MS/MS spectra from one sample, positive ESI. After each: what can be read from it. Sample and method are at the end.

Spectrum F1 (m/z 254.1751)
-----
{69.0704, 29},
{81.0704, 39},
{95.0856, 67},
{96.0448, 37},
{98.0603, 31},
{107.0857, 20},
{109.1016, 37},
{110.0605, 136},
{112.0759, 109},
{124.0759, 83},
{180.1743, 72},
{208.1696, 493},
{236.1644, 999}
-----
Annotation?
Likely formula C14H23NO3 ([M+H]+, ion C14H24NO3+). RT 6.8 min.
Fragment ions: m/z 95.0856 C7H11+; m/z 110.0605 C6H8NO+; m/z 112.0759 C6H10NO+; m/z 124.0759 C7H10NO+; m/z 208.1696 C13H22NO+; m/z 236.1644 C14H22NO2+

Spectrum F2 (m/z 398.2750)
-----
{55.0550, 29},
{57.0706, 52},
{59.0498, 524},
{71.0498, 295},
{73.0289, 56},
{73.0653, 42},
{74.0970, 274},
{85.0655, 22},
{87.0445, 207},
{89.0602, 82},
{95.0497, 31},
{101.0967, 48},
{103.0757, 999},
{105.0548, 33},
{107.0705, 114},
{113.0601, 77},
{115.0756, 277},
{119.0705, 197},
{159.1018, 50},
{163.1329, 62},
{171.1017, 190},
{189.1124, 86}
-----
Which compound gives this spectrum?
Ion formula probably C18H40NO8+. RT 6.9 min.
Fragment ions: m/z 57.0706 C4H9+; m/z 59.0498 C3H7O+; m/z 71.0498 C4H7O+; m/z 73.0289 C3H5O2+; m/z 73.0653 C4H9O+; m/z 74.0970 C4H12N+; m/z 87.0445 C4H7O2+; m/z 89.0602 C4H9O2+; m/z 101.0967 C6H13O+; m/z 103.0757 C5H11O2+; m/z 107.0705 C4H11O3+; m/z 113.0601 C6H9O2+; m/z 115.0756 C6H11O2+; m/z 119.0705 C5H11O3+; m/z 159.1018 C8H15O3+; m/z 163.1329 C8H19O3+; m/z 171.1017 C9H15O3+; m/z 189.1124 C9H17O4+

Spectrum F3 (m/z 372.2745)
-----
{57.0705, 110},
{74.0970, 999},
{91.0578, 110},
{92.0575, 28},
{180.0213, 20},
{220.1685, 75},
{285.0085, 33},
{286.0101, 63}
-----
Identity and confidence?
Ion formula probably C20H38NO5+. RT 6.9 min.
Fragment ions: m/z 57.0705 C4H9+; m/z 74.0970 C4H12N+

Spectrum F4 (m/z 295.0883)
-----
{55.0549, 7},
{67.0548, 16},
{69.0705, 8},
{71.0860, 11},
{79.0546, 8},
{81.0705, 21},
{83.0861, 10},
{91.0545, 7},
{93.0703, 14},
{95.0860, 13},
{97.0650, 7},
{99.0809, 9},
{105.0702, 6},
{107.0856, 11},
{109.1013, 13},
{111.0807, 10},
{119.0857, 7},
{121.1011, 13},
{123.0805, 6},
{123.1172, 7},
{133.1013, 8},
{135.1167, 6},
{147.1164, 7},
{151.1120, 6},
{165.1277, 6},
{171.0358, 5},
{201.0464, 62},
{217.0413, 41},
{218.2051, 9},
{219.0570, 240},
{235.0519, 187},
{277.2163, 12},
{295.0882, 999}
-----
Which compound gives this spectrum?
[M+H]+ of C18H15O2P; best candidate, uncertain: O=P(Oc1ccccc1)(c1ccccc1)c1ccccc1. Likely class: Benzene and substituted derivatives. RT 6.9 min.
Possible structures for C18H15O2P [M+H]+ (probability): O=P(Oc1ccccc1)(c1ccccc1)c1ccccc1 (0.69); something else (0.31)
Fragment ions: m/z 217.0413 C12H10O2P+; m/z 219.0570 C12H12O2P+; m/z 295.0882 C18H16O2P+ precursor

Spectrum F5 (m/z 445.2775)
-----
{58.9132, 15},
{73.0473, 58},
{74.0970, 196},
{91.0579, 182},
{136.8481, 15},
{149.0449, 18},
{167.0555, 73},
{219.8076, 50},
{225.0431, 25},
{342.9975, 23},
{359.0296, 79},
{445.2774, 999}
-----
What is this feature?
Low-mass fragments fit 149.0449 C5H9O5+, 74.0970 C4H12N+. No formula scored well. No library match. RT 6.8 min.

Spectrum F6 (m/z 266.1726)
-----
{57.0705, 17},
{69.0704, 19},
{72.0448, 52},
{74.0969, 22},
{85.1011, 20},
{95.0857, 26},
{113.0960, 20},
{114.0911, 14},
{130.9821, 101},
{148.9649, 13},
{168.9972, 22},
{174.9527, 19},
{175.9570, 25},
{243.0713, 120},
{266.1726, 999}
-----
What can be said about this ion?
Ion formula C13H25NNaO3+; adduct and structure open. This ion alone may not settle the call. RT 6.8 min.

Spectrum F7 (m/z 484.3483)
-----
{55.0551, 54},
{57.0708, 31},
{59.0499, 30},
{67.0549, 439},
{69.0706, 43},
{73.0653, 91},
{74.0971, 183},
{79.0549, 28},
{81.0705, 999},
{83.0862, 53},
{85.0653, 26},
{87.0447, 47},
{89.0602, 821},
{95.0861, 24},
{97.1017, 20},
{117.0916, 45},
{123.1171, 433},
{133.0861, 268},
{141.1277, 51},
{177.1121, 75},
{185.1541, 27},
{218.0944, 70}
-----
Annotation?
Ranked ion formulas (unconfirmed): C23H50NO9+, score 0.72. Assuming C23H50NO9+: fragment formulas: 177.1121 C8H17O4+, 141.1277 C9H17O+, 133.0861 C6H13O3+, 123.1171 C9H15+, 117.0916 C6H13O2+, 89.0602 C4H9O2+, 87.0447 C4H7O2+, 83.0862 C6H11+, 81.0705 C6H9+, 73.0653 C4H9O+, 69.0706 C5H9+, 67.0549 C5H7+, 55.0551 C4H7+. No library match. RT 6.8 min.

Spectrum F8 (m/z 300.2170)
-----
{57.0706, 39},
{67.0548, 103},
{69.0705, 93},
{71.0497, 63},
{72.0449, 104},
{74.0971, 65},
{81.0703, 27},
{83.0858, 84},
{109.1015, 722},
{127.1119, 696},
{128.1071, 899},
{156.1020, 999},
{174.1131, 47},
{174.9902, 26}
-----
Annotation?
Likely formula C16H29NO4 ([M+H]+, ion C16H30NO4+). RT 6.7 min.
Fragment ions: m/z 67.0548 C5H7+; m/z 69.0705 C5H9+; m/z 71.0497 C4H7O+; m/z 72.0449 C3H6NO+; m/z 74.0971 C4H12N+; m/z 83.0858 C6H11+; m/z 109.1015 C8H13+; m/z 127.1119 C8H15O+; m/z 128.1071 C7H14NO+; m/z 156.1020 C8H14NO2+; m/z 174.1131 C8H16NO3+

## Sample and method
MS platform: Q Exactive HF
Preparation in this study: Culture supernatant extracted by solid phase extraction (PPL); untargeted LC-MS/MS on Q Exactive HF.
Run type: medium control
Extract: solid phase extraction (PPL)
Dataset: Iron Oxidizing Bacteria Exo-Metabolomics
